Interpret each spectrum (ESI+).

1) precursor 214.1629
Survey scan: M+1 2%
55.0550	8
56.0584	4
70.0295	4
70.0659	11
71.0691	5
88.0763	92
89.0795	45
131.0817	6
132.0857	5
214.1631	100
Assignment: Ion C11H21N2O2+, likely [M+H]+ of C11H20N2O2; structure open. Likely class: Oxazinanes. The selected precursor is its M+1 isotope peak. It comes off at 3.0 min.

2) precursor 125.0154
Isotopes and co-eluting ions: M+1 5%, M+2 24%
84.0450	7
89.0392	20	C7H5+
90.0471	4	C7H6+•
99.0000	9	C5H4Cl+
108.0562	3
125.0155	100	C7H6Cl+ (precursor)
Assignment: Ion formula probably C7H6Cl+. It comes off at 3.0 min.

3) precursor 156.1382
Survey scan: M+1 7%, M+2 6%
55.0550	3
58.0659	100	C3H8N+
69.0706	2
83.0499	7	C5H7O+
156.1384	24	C9H18NO+ (precursor)
Assignment: [M+H]+ of C9H17NO, probably Triacetonamine, CC1(C)CC(=O)CC(C)(C)N1. Likely class: Piperidines. It comes off at 3.2 min.
Possible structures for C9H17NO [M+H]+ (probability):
Triacetonamine, CC1(C)CC(=O)CC(C)(C)N1 (0.86)
not listed (0.14)

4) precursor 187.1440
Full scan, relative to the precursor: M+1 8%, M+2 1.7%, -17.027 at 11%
55.0551	13	C4H7+
58.0660	18	C3H8N+
62.0608	55	C2H8NO+
74.0608	34	C3H8NO+
96.0810	10	C6H10N+
100.0761	16	C5H10NO+
112.1000	28
114.0918	29	C6H12NO+
154.1226	15
187.1441	100	C9H19N2O2+ (precursor)
Assignment: Ion formula probably C9H19N2O2+. It comes off at 3.3 min.

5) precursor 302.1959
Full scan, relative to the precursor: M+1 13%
58.0658	2	C3H8N+
62.0607	3	C2H8NO+
81.0707	7	C6H9+
84.0814	8	C5H10N+
99.0445	2	C5H7O2+
102.0918	40	C5H12NO+
123.1172	9	C9H15+
162.0758	2	C6H12NO4+
202.1075	8	C9H16NO4+
302.1964	100	C15H28NO5+ (precursor)
Assignment: Tentatively CC1(C)CC(OC(=O)CCC(=O)O)CC(C)(C)N1CCO or a related isomer (C15H27NO5, [M+H]+). It comes off at 3.3 min.
Possible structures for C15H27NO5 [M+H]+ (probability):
CC1(C)CC(O)CC(C)(C)N1CCOC(=O)CCC(=O)O (0.30)
CC1(C)CC(OC(=O)CCC(=O)O)CC(C)(C)N1CCO (0.30)
not listed (0.40)

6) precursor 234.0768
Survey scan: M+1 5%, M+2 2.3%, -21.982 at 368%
59.9705	2
112.0736	21	C4H11NNaO+
144.9931	79	C3H6NaO3S+
214.8055	6
214.8312	12
234.0773	100	C7H17NNaO4S+ (precursor)
Assignment: Ion formula probably C7H17NNaO4S+. Likely class: Organic sulfonic acids and derivatives. It comes off at 3.6 min.
Possible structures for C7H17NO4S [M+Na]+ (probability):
C[N+](C)(CCO)CCCS(=O)(=O)[O-] (0.16)
not listed (0.84)

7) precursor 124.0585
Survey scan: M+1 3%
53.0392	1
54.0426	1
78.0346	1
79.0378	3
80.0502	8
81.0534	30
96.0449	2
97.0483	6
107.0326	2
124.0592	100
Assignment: Losses from the precursor: HCN to 97.0483, HNCO to 81.0534. No formula scored well. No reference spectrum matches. It comes off at 4.3 min.

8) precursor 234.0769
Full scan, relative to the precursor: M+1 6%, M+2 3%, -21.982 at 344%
90.0556	7	C3H8NO2+
112.0737	21	C4H11NNaO+
144.9931	76	C3H6NaO3S+
198.1113	3
226.1996	3
234.0775	100	C7H17NNaO4S+ (precursor)
Assignment: Tentatively C[N+](C)(CCO)CCCS(=O)(=O)[O-] (C7H17NO4S, [M+Na]+). Likely class: Organic sulfonic acids and derivatives. It comes off at 4.9 min.
Possible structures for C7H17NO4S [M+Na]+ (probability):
C[N+](C)(CCO)CCCS(=O)(=O)[O-] (0.54)
not listed (0.46)

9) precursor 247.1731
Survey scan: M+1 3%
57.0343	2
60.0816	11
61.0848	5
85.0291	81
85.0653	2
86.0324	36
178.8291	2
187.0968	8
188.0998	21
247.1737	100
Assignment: Losses from the precursor: C3H9N to 188.0998. No formula scored well. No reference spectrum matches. It comes off at 4.9 min.

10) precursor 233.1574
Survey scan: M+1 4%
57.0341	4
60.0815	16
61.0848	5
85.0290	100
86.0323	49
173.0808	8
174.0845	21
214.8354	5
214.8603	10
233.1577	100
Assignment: The ion is C11H22NO4+. Likely class: Fatty Acyls. The selected precursor is its M+1 isotope peak. It comes off at 5.4 min.

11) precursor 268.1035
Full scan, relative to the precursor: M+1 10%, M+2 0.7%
57.0343	2
119.0355	4
136.0618	100	C5H6N5+
137.0456	2
268.1038	29	C10H14N5O4+ (precursor)
Assignment: Likely Adenosine, Nc1ncnc2c1ncn2C1OC(CO)C(O)C1O or a close isomer (C10H13N5O4, [M+H]+). It comes off at 5.4 min.
Possible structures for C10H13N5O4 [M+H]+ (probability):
Adenosine, Nc1ncnc2c1ncn2C1OC(CO)C(O)C1O (0.45)
not listed (0.55)

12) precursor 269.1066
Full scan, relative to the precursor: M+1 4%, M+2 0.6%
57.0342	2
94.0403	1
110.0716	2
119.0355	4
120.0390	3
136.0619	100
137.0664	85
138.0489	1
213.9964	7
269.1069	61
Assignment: The ion is C10H14N5O4+. Likely class: Purine nucleosides. The selected precursor is its M+1 isotope peak. It comes off at 5.5 min.

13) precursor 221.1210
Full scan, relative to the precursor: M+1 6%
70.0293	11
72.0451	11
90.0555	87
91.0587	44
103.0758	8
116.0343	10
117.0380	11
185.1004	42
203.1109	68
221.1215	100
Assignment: The ion is C9H18NO5+. The selected precursor is its M+1 isotope peak. It comes off at 5.9 min.

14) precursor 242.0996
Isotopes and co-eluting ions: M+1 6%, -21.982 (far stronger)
112.0371	5	C3H7NNaO2+
126.0664	3
153.0521	6	C6H10NaO3+
224.0900	8	C9H15NNaO4+
242.1000	100	C9H17NNaO5+ (precursor)
Assignment: [M+Na]+ of C9H17NO5, probably pantothenic acid, CC(C)(CO)C(O)C(=O)NCCC(=O)O. It comes off at 5.9 min.
Possible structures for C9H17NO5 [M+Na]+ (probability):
pantothenic acid, CC(C)(CO)C(O)C(=O)NCCC(=O)O (0.84)
not listed (0.16)

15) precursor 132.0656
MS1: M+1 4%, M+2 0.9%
54.0276	14
60.0412	16
86.0062	15
90.0556	100	C3H8NO2+
107.8506	13
Assignment: Ion C5H10NO3+, likely [M+H]+ of C5H9NO3; structure open. Likely class: Carboxylic acids and derivatives. It comes off at 6.4 min.
Possible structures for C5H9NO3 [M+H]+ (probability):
N-Acetyl-beta-alanine, CC(=O)NCCC(=O)O (0.31)
ethyl N-acetylcarbamate, CCOC(=O)NC(C)=O (0.05)
N-acetylalanine, CC(=O)NC(C)C(=O)O (0.04)
not listed (0.60)

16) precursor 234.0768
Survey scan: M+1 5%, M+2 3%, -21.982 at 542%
112.0741	19	C4H11NNaO+
144.9931	75	C3H6NaO3S+
160.0394	4
180.2313	2
183.7872	2
188.0714	3
214.8353	14
216.0661	5
234.0775	100	C7H17NNaO4S+ (precursor)
Assignment: Ion C7H17NNaO4S+, likely [M+Na]+ of C7H17NO4S; structure open. Likely class: Organic sulfonic acids and derivatives. It comes off at 6.4 min.
Possible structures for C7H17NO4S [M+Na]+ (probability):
C[N+](C)(CCO)CCCS(=O)(=O)[O-] (0.32)
not listed (0.68)

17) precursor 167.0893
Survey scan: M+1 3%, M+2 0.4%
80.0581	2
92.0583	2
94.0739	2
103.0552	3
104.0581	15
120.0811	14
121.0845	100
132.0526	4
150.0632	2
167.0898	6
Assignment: Losses from the precursor: CH2O2 to 121.0845. No formula scored well. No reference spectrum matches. It comes off at 6.6 min.

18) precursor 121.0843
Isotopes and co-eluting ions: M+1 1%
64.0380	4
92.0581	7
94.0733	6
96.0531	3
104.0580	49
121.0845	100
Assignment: Losses from the precursor: NH3 to 104.0580, HCN to 94.0733. No formula scored well. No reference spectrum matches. It comes off at 6.7 min.

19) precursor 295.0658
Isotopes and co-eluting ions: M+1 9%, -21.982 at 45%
159.0278	100	C5H4N4NaO+
213.3761	1
213.4026	2
Assignment: The ion is C10H8N8NaO2+. Another ion of the same compound would help confirm this. It comes off at 6.8 min.

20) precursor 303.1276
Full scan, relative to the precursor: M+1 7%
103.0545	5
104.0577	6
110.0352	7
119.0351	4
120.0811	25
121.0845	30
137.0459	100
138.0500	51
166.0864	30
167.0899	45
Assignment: Small ions: 137.0459 C5H5N4O+, 120.0811 C8H10N+, 110.0352 C4H4N3O+, 103.0545 C8H7+. No formula scored well. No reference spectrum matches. It comes off at 6.8 min.

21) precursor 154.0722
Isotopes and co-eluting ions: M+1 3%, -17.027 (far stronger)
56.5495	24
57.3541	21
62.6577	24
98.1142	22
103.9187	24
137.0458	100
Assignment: Ion C5H8N5O+, likely [M+H]+ of C5H7N5O; structure open. Some main peaks are unassigned, so the spectrum may be mixed. It comes off at 6.9 min.

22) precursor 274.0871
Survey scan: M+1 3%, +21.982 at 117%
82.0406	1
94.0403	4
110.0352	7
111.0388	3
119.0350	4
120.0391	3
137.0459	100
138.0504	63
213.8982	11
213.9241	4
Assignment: Ion formula probably C10H9N8O2+. The selected precursor is its M+1 isotope peak. It comes off at 6.9 min.

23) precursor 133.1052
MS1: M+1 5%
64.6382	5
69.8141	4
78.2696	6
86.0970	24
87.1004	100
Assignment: The ion is C6H14NO2+. The selected precursor is its M+1 isotope peak. It comes off at 7.2 min.

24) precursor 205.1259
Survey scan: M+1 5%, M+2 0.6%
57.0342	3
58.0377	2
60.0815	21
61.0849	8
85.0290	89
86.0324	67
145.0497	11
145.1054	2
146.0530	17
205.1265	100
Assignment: The ion is C9H18NO4+. Likely class: Carboxylic acids and derivatives. The selected precursor is its M+1 isotope peak. It comes off at 7.4 min.

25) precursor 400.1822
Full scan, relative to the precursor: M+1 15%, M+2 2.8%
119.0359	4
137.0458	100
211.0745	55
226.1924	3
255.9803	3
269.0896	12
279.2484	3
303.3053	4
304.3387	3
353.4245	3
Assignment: Small ions: 137.0458 C5H5N4O+. Formula candidates: C16H26N5O7+ (score 0.27, explains 57%). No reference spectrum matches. It comes off at 7.5 min.

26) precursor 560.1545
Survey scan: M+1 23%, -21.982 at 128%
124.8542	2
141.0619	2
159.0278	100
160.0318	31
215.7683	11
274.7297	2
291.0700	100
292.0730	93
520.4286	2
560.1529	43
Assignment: The ion is C20H24N8NaO10+. The selected precursor is its M+1 isotope peak. It comes off at 7.5 min.

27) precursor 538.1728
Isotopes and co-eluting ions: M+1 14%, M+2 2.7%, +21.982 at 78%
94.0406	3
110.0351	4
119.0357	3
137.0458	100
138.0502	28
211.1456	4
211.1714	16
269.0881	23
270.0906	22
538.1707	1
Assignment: Ion formula probably C20H25N8O10+. The selected precursor is its M+1 isotope peak. It comes off at 7.5 min.

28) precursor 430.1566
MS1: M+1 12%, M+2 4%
84.0450	4
94.0407	2
110.0353	4	C4H4N3O+
119.0356	3
137.0459	100	C5H5N4O+
162.0763	5	C6H12NO4+
186.9362	1
211.0592	9
211.0847	20	C10H13NO4+•
269.0880	23
Assignment: Ion C16H24N5O9+, likely [M+H]+ of C16H23N5O9; structure open. Likely class: Purine nucleosides. It comes off at 7.5 min.
Possible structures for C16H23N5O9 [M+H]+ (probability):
NC1C(OCC2OC(n3cnc4c(=O)[nH]cnc43)C(O)C2O)OC(CO)C(O)C1O (in silico) (0.10)
NC1C(OC2C(CO)OC(n3cnc4c(=O)[nH]cnc43)C2O)OC(CO)C(O)C1O (in silico) (0.04)
not listed (0.86)

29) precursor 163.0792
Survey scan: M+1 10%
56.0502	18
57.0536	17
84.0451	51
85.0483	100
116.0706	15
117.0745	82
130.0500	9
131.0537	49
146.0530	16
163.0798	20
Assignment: The ion is C6H12NO4+. The selected precursor is its M+1 isotope peak. It comes off at 7.6 min.

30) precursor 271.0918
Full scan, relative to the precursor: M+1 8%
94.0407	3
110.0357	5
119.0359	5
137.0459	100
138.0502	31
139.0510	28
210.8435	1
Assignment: Losses from the precursor: C5H8O4 to 139.0510. Small ions: 139.0510 C6H7N2O2+, 137.0459 C5H5N4O+. No formula scored well. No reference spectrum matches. It comes off at 7.6 min.

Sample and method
Species: Mus musculus
Mass spectrometer: Thermo Q Exactive HF hybrid Orbitrap
Method: HILIC; SeQuant ZIC-pHILIC (150 x 2.1mm, 5um)
Time: postnatal day 10
Health: normal control
Strain: C57BL/6J
Extract: 80% methanol
Treatment: vehicle (PBS)
Material: Retina
Data set: Postnatal hyperglycemia alters amino acid profile in retinas
Repository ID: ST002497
